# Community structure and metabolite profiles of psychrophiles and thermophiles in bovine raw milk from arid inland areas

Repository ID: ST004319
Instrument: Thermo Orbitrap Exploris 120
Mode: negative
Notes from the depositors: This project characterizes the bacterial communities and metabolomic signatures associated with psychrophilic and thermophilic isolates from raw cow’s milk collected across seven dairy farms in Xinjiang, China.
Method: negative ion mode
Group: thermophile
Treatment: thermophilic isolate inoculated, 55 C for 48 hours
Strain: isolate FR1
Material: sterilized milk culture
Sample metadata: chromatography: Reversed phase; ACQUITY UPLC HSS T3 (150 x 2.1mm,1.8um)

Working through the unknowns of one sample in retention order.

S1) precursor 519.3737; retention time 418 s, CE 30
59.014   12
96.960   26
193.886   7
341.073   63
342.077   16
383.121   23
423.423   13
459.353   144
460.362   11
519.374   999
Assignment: Losses from the precursor: C2H4O2 to 459.353.

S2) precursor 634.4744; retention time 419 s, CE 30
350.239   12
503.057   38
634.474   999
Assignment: Tentative composition C34H68NO7S-. Another ion of the same compound would help confirm this.

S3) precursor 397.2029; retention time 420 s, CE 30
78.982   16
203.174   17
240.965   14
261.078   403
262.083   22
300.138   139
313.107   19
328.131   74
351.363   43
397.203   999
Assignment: Ion formula C24H29O5-; adduct and structure open. This scan alone may not settle the call. (p = 0.92).
Chance of each structure for C24H30O5 [M-H]-: 24% Beraprost, CC#CCC(C)C(O)C=CC1C(O)CC2Oc3c(CCCC(=O)O)cccc3C21; 76% other
Peaks: 261.078 C14H13O5-; 300.138 C18H20O4-•; 397.203 C24H29O5- precursor

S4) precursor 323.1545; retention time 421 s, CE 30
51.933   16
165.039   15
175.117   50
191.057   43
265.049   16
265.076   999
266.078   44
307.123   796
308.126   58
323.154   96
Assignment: Ranked ion formulas (unconfirmed): C14H27O6S- 0.88. If right, neutral C14H28O6S, [M-H]-. Under C14H27O6S-: main product ions: 307.123 C13H23O6S-, 265.076 C10H17O6S-, 191.057 C7H11O6-, 175.117 C9H19OS-.

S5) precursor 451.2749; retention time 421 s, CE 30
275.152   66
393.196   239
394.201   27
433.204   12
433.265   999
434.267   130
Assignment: Ranked ion formulas (unconfirmed): C23H39N4O3S- 0.13. Losses from the precursor: H2O to 433.265.

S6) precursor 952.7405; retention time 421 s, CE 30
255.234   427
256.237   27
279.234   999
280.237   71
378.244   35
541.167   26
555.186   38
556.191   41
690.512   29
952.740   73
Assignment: Ion C55H103NO9P-, likely [M-H]- of C55H104NO9P; structure open. (p = 0.99).
Chance of each structure for C55H104NO9P [M-H]-: 30% CCCCCC=CCC=CCCCCCCCC(=O)OC(COC(=O)CCCCCCCCCCCCCCC)COP(=O)(O)OCCNC(=O)CCCCCCCCCCCCCCC; 25% CCCCCC=CCC=CCCCCCCCC(=O)OCC(COP(=O)(O)OCCNC(=O)CCCCCCCCCCCCCCC)OC(=O)CCCCCCCCCCCCCCC; 45% other
Peaks: 255.234 C16H31O2-; 279.234 C18H31O2-; 952.740 C55H103NO9P- precursor

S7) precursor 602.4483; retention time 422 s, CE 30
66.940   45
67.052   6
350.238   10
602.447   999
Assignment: Tentative composition C33H64NO6S-.

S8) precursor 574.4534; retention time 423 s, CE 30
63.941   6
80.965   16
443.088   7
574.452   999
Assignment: Tentative composition C32H64NO5S-. (p = 0.52).
Chance of each structure for C32H65NO5S [M-H]-: 10% 2-(decanoylamino)-3-hydroxydocosane-1-sulfonic acid, CCCCCCCCCCCCCCCCCCCC(O)C(CS(=O)(=O)O)NC(=O)CCCCCCCCC; 90% other
Peaks: 80.965 HO3S-; 574.452 C32H64NO5S- precursor
